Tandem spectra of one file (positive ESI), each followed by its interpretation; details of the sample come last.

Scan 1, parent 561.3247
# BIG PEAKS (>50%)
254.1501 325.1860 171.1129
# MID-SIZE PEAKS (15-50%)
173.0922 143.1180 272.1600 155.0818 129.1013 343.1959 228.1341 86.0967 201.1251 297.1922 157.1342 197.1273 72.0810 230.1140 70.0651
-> Assigned ions: 272.1600 C12H22N3O4+, 173.0922 C7H13N2O3+, 171.1129 C8H15N2O2+, 155.0818 C7H11N2O2+, 143.1180 C7H15N2O+, 129.1013 C6H13N2O+. Best ion formula, uncertain: C24H45N6O9+. Estimated probability 0.69. RT = 209 s

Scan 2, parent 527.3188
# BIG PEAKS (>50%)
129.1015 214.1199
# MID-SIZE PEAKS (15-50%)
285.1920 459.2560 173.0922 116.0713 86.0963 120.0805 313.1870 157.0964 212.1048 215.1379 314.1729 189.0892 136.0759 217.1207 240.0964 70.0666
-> Losses from the precursor: C5H8 to 459.2560. Ion C24H43N6O7+, likely [M+H]+ of C24H42N6O7; structure open. A better scan would help confirm this. Estimated probability 0.82. RT = 211 s.
Candidates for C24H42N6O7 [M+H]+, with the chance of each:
CC(C)C(NC(=O)CN)C(=O)NCC(=O)NC(C(=O)NC(C(=O)N1CCCC1C(=O)O)C(C)C)C(C)C (in silico): 0.12
none of these: 0.88

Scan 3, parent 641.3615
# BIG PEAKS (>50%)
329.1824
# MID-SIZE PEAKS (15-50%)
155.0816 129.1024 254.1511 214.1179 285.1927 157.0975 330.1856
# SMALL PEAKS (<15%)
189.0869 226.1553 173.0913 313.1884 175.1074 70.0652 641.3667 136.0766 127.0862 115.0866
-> [M+H]+ of C28H48N8O9; a weak lead is CC(C)C(NC(=O)CN)C(=O)NCC(=O)NC(C(=O)N1CCCC1C(=O)NCC(=O)NC(C(=O)NCC(=O)O)C(C)C)C(C)C or something close to it. Estimated probability 0.59. RT = 212 s.
Candidates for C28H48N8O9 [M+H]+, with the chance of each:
CC(C)C(NC(=O)CN)C(=O)NCC(=O)NC(C(=O)N1CCCC1C(=O)NCC(=O)NC(C(=O)NCC(=O)O)C(C)C)C(C)C: 0.59
none of these: 0.41

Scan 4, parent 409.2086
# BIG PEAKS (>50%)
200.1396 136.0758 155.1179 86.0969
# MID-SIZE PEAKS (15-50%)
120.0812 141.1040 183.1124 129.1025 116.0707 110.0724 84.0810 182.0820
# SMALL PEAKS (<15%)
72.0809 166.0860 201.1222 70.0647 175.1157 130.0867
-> Peaks explained: 200.1396 C9H18N3O2+, 155.1179 C8H15N2O+, 136.0758 C8H10NO+. [M+H]+ of C19H28N4O6; a weak lead is Asn-Leu-Tyr, CC(C)CC(NC(=O)C(N)CC(N)=O)C(=O)NC(Cc1ccc(O)cc1)C(=O)O or something close to it. Estimated probability 0.52. RT = 196 s.
Candidates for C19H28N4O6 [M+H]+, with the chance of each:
Asn-Leu-Tyr, CC(C)CC(NC(=O)C(N)CC(N)=O)C(=O)NC(Cc1ccc(O)cc1)C(=O)O: 0.15
Asn-Ile-Tyr, CCC(C)C(NC(=O)C(N)CC(N)=O)C(=O)NC(Cc1ccc(O)cc1)C(=O)O: 0.07
none of these: 0.78

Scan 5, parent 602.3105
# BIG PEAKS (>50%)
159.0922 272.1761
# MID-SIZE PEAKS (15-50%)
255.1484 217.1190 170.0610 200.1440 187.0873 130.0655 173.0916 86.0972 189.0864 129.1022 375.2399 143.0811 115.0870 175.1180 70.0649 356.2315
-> Small ions: 115.0870 C5H11N2O+, 86.0972 C5H12N+, 70.0649 C4H8N+. Possible markers: 86.0972 (leucine or isoleucine immonium), 70.0649 (proline immonium). RT = 205 s

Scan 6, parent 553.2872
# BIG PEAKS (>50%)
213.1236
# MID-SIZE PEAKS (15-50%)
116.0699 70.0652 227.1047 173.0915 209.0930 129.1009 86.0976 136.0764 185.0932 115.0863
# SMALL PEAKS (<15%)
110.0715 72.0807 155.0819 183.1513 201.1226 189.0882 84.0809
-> Small ions: 116.0699 C5H10NO2+, 115.0863 C5H11N2O+, 86.0976 C5H12N+, 72.0807 C4H10N+, 70.0652 C4H8N+. Possible markers: 86.0976 (leucine or isoleucine immonium), 70.0652 (proline immonium). RT = 212 s

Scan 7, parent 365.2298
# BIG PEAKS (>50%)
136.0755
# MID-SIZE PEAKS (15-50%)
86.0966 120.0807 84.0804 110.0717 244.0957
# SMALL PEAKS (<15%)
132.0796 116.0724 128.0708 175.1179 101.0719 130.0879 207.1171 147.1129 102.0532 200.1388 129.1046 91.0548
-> Small ions: 102.0532 C4H8NO2+, 101.0719 C4H9N2O+, 86.0966 C5H12N+, 84.0804 C5H10N+. Possible markers: 86.0966 (leucine or isoleucine immonium), 84.0804 (lysine or pipecolate immonium). RT = 202 s

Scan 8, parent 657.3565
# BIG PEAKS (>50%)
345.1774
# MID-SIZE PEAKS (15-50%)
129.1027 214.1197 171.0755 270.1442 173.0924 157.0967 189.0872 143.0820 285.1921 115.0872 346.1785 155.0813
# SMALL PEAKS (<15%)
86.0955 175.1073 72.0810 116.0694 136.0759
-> Small ions: 116.0694 C5H10NO2+, 115.0872 C5H11N2O+, 86.0955 C5H12N+, 72.0810 C4H10N+. RT = 204 s

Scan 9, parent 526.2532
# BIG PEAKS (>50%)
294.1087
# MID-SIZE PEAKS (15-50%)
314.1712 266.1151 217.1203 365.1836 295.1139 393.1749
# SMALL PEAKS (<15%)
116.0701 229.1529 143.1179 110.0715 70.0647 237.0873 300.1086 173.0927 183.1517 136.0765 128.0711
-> Small ions: 116.0701 C5H10NO2+, 70.0647 C4H8N+. Ranked ion formulas (unconfirmed): C28H36N3O7+ (96% of fragment height). RT = 199 s

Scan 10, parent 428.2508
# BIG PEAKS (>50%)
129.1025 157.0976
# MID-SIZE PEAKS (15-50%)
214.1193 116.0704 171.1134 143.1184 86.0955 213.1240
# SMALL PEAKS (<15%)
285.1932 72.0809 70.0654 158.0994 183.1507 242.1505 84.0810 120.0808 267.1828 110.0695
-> Assigned ions: 157.0976 C7H13N2O2+, 129.1025 C6H13N2O+, 116.0704 C5H10NO2+. [M+H]+ of C19H33N5O6; a weak lead is CC(C)C(NC(=O)CN)C(=O)NCC(=O)NC(C(=O)N1CCCC1C(=O)O)C(C)C or something close to it. Estimated probability 0.57. RT = 199 s.
Candidates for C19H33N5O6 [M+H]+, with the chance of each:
CC(C)C(NC(=O)CN)C(=O)NCC(=O)NC(C(=O)N1CCCC1C(=O)O)C(C)C: 0.57
none of these: 0.43

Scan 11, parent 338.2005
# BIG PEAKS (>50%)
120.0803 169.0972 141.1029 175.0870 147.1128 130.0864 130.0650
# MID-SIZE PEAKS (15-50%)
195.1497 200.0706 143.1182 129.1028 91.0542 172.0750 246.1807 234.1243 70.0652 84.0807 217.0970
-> Small ions: 84.0807 C5H10N+, 70.0652 C4H8N+. Possible markers: 84.0807 (lysine or pipecolate immonium), 70.0652 (proline immonium). RT = 194 s

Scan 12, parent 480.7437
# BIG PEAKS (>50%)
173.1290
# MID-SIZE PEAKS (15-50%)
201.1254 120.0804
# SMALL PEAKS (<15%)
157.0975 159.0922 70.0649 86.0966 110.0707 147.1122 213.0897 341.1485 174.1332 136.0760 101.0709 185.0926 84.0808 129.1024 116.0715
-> Small ions: 116.0715 C5H10NO2+, 101.0709 C4H9N2O+, 86.0966 C5H12N+, 84.0808 C5H10N+, 70.0649 C4H8N+. RT = 204 s

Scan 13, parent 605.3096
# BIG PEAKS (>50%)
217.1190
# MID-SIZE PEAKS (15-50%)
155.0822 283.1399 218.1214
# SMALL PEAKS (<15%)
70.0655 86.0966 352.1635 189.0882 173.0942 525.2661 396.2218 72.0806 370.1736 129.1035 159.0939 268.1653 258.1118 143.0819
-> Small ions: 129.1035 C6H13N2O+, 86.0966 C5H12N+, 72.0806 C4H10N+, 70.0655 C4H8N+. RT = 207 s

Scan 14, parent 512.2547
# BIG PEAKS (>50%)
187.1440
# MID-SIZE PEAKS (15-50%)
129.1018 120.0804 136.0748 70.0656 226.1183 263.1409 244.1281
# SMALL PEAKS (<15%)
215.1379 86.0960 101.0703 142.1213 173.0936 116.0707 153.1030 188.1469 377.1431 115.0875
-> Small ions: 116.0707 C5H10NO2+, 115.0875 C5H11N2O+, 101.0703 C4H9N2O+, 86.0960 C5H12N+, 70.0656 C4H8N+. Possible markers: 70.0656 (proline immonium). RT = 201 s

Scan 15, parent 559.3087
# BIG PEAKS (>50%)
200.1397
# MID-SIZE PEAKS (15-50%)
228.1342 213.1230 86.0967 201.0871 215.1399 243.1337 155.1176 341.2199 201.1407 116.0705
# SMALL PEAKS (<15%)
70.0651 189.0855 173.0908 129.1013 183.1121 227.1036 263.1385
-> Fragments: 228.1342 C10H18N3O3+, 200.1397 C9H18N3O2+. Ion C24H43N6O9+, likely [M+H]+ of C24H42N6O9; structure open. Estimated probability 0.89. RT = 212 s

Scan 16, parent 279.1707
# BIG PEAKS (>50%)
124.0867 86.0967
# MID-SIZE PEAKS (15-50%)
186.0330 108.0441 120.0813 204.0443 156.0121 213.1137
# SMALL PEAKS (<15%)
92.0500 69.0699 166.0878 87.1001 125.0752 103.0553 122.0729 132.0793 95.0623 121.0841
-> Main product ions: 120.0813 C8H10N+, 108.0441 C6H6NO+, 103.0553 C8H7+, 92.0500 C6H6N+, 86.0967 C5H12N+, 69.0699 C5H9+. [M+H]+ of C15H22N2O3; a weak lead is H-Ile-Phe, CCC(C)C(N)C(=O)NC(Cc1ccccc1)C(=O)O or something close to it. Estimated probability 0.56. RT = 208 s.
Candidates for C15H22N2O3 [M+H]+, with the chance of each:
H-Ile-Phe, CCC(C)C(N)C(=O)NC(Cc1ccccc1)C(=O)O: 0.27
H-Leu-Phe-OH, CC(C)CC(N)C(=O)NC(Cc1ccccc1)C(=O)O: 0.07
none of these: 0.66

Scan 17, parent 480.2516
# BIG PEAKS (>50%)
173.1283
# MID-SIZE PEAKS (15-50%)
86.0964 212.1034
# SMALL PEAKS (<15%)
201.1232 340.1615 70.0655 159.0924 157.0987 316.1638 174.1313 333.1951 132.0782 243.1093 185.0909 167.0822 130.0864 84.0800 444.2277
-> Small ions: 86.0964 C5H12N+, 84.0800 C5H10N+, 70.0655 C4H8N+. Possible markers: 86.0964 (leucine or isoleucine immonium). RT = 200 s

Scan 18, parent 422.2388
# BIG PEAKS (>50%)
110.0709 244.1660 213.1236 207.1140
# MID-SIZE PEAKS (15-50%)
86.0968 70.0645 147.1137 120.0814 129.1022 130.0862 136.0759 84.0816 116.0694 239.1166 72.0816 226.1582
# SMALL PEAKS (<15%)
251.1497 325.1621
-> Small ions: 116.0694 C5H10NO2+, 86.0968 C5H12N+, 84.0816 C5H10N+, 72.0816 C4H10N+, 70.0645 C4H8N+. Possible markers: 86.0968 (leucine or isoleucine immonium), 84.0816 (lysine or pipecolate immonium), 70.0645 (proline immonium). RT = 199 s

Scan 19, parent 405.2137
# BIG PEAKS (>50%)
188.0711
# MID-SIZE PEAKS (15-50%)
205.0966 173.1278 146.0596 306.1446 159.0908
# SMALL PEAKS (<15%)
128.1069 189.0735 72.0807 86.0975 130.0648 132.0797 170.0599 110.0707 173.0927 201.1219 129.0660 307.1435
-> Peaks explained: 205.0966 C11H13N2O2+, 188.0711 C11H10NO2+, 173.1278 C8H17N2O2+, 146.0596 C9H8NO+. Likely CC(C)C(N)C(=O)NC(C(=O)NC(Cc1c[nH]c2ccccc12)C(=O)O)C(C)O or a close isomer (C20H28N4O5, [M+H]+). Estimated probability 0.73. RT = 212 s.
Candidates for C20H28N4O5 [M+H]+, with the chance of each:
CC(C)C(N)C(=O)NC(C(=O)NC(Cc1c[nH]c2ccccc12)C(=O)O)C(C)O: 0.73
none of these: 0.27

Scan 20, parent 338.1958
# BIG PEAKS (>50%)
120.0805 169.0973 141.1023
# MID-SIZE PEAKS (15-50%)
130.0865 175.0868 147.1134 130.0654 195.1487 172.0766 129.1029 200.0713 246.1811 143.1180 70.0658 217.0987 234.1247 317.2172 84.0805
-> Small ions: 84.0805 C5H10N+, 70.0658 C4H8N+. Possible markers: 84.0805 (lysine or pipecolate immonium), 70.0658 (proline immonium). RT = 196 s

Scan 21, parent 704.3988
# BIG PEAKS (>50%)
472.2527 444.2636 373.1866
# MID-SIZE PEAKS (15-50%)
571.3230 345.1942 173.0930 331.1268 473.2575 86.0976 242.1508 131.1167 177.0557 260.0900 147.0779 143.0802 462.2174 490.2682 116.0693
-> Small ions: 116.0693 C5H10NO2+, 86.0976 C5H12N+. Possible markers: 86.0976 (leucine or isoleucine immonium). RT = 198 s

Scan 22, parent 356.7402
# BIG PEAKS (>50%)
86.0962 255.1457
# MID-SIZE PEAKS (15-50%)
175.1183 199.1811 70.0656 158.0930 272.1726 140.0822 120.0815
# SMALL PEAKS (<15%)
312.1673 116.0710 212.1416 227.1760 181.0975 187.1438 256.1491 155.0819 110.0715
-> Small ions: 116.0710 C5H10NO2+, 86.0962 C5H12N+, 70.0656 C4H8N+. Possible markers: 86.0962 (leucine or isoleucine immonium), 70.0656 (proline immonium). RT = 207 s

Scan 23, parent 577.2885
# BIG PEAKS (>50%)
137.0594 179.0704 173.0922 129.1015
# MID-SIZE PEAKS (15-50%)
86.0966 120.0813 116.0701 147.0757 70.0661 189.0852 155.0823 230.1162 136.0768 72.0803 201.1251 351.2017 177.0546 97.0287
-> Small ions: 116.0701 C5H10NO2+, 86.0966 C5H12N+, 72.0803 C4H10N+, 70.0661 C4H8N+. Possible markers: 86.0966 (leucine or isoleucine immonium), 70.0661 (proline immonium). RT = 203 s

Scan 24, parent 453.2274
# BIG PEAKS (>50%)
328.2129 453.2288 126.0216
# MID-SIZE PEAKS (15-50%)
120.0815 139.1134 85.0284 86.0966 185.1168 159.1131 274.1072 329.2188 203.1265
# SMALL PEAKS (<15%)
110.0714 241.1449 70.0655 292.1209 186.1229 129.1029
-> Assigned ions: 328.2129 C17H30NO5+, 126.0216 C2H8NO3S+, 120.0815 C8H10N+, 85.0284 C4H5O2+. Ion C19H37N2O8S+, likely [M+H]+ of C19H36N2O8S; structure open. Estimated probability 0.86. RT = 209 s.
Candidates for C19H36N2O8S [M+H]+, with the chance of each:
C[N+](C)(C)CC(CC(=O)[O-])OC(=O)CCCCCCCCC(=O)NCCS(=O)(=O)O (in silico): 0.21
none of these: 0.79

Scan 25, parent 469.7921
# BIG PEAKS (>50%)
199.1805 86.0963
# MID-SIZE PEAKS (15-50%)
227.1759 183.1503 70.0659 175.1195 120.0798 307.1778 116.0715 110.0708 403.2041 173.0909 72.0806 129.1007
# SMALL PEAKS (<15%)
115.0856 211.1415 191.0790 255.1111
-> Small ions: 116.0715 C5H10NO2+, 115.0856 C5H11N2O+, 86.0963 C5H12N+, 72.0806 C4H10N+, 70.0659 C4H8N+. Possible markers: 86.0963 (leucine or isoleucine immonium), 70.0659 (proline immonium). RT = 214 s

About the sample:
Source: Acinonyx jubatus
MS platform: maXis
Health: unhealthy
Material: feces
Treatment: original diet (Special Beef)
Method: C18 positive ESI maXis
Data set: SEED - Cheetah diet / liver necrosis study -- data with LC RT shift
